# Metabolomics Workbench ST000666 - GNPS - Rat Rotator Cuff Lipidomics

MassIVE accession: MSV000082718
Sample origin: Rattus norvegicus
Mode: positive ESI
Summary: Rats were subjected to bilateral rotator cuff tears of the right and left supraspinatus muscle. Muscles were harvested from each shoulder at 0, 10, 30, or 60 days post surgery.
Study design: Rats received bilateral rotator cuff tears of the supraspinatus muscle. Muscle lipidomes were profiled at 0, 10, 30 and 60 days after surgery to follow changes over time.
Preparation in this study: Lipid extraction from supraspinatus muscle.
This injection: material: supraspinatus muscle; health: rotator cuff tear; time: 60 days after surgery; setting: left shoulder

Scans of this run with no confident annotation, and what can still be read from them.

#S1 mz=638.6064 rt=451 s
283.2622:14[C18H35O2+] 311.2604:14 311.2935:15[C20H39O2+] 313.2743:64[C19H37O3+] 337.2736:48[C21H37O3+] 339.2905:17[C21H39O3+] 355.0695:5 575.5035:100 610.5424:10 638.6079:99[C40H80NO4+ precursor]
Call: Tentative composition C40H80NO4+.

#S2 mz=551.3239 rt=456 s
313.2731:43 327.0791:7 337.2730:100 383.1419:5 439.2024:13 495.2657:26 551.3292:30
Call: Tentative composition C34H48O4P+. A better scan would help confirm this.

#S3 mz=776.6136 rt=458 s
184.0733:35[C5H15NO4P+] 385.2722:5 605.5508:4[C39H73O4+] 746.6049:100[C42H85NO7P+ loss of CH2O] 776.6151:61[C43H87NO8P+ precursor]
Call: A weak lead: PC 35:0, C43H86NO8P, [M+H]+. A better scan would help confirm this.

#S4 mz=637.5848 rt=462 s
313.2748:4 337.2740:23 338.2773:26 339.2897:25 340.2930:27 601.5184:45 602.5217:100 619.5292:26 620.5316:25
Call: Tentative composition C39H77N2O4+. Much of the strong signal is not assigned to this ion.

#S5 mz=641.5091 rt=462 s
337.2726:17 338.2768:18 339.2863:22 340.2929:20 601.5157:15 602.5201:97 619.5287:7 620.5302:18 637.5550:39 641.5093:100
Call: Composition C39H70NaO5+; not identified further. Another ion of the same compound would help confirm this.

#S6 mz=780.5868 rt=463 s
184.0732:6[C5H15NO4P+] 361.2729:4[C23H37O3+] 389.3051:35[C25H41O3+] 392.2919:16[C20H43NO4P+] 420.3239:2[C22H47NO4P+] 512.3109:2 639.5700:9[C43H75O3+] 748.6207:17 774.5479:3 774.6334:37 780.5873:100[C45H83NO7P+ precursor]
Call: Composition C45H83NO7P+; not identified further.

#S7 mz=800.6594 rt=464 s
184.0728:19[C9H12O4+•] 264.2688:11[C18H34N+] 339.2882:16[C21H39O3+] 365.3053:4[C23H41O3+] 367.3204:12[C23H43O3+] 390.2777:5 418.3064:8 590.5821:4 602.5851:23[C40H76NO2+] 615.5693:9 620.5948:31 638.6048:4 646.6071:4 659.5898:3 750.6219:13[C45H84NO7+ loss of CH6O2] 756.5872:66 782.6476:80[C46H88NO8+ loss of H2O] 800.6589:100[C46H90NO9+ precursor]
Call: Likely the lipid HexCer 40:1;O3 (C46H89NO9, [M+H]+).

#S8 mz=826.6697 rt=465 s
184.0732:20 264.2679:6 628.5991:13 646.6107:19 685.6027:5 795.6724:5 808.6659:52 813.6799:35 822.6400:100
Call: Mass differences fit H2O to 808.6659, C6H12O6 to 646.6107.

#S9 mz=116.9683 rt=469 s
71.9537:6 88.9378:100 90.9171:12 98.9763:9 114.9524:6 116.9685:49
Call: Likely inorganic or metal-containing ion.

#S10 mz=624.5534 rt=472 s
263.2347:4 313.2733:81[C19H37O3+] 314.2753:8 315.2807:9 316.2838:6[C18H38NO3+] 325.2722:6 327.2897:30[C20H39O3+] 337.2740:30[C21H37O3+] 339.2874:6 551.5007:100 554.5148:21[C34H68NO4+ loss of C4H6O] 586.5422:7[C35H72NO5+ loss of C3H2] 589.5172:95[C38H69O4+ loss of H2O + NH3] 606.6048:4 607.5313:5[C38H71O5+ loss of NH3] 624.5529:29[C38H74NO5+ precursor]
Call: Composition C38H74NO5+; not identified further. Class: Glycerolipids.

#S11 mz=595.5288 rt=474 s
264.2679:6 265.2704:5 313.2746:57[C19H37O3+] 339.2898:40[C21H39O3+] 429.3734:4 577.5182:82[C37H69O4+ loss of H2O] 577.5720:16 591.4960:100 595.5270:45[C37H71O5+ precursor]
Call: Tentative composition C37H71O5+. Another ion of the same compound would help confirm this.

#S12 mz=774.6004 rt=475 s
184.0729:11[C5H15NO4P+] 381.2993:17[C23H41O4+] 455.3159:4 621.4861:4[C34H70O7P+] 626.5350:6 630.6201:5[C42H80NO2+] 631.4868:18 631.6131:3 633.5798:69[C41H77O4+] 726.5637:45 774.6054:100[C43H85NO8P+ precursor]
Call: Tentative composition C43H85NO8P+. Class: Glycerophospholipids.

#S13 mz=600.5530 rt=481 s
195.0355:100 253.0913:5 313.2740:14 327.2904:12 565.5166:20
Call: Tentative composition C36H74NO5+. Much of the strong signal is not assigned to this ion.

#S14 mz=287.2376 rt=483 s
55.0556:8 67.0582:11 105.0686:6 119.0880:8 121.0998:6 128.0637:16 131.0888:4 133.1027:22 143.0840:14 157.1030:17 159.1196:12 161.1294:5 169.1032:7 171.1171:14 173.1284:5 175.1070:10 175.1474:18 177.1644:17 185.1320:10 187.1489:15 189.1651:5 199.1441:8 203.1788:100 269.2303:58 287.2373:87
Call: Tentative composition C20H31O+. A better scan would help confirm this.

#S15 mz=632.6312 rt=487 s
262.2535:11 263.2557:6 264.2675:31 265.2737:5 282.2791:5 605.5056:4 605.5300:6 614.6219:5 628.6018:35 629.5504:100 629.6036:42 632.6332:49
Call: Tentative composition C42H82NO2+. A better scan would help confirm this. Much of the strong signal is not assigned to this ion.

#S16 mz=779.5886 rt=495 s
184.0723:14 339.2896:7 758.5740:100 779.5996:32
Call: Tentative composition C41H84N2O9P+. Much of the strong signal is not assigned to this ion.
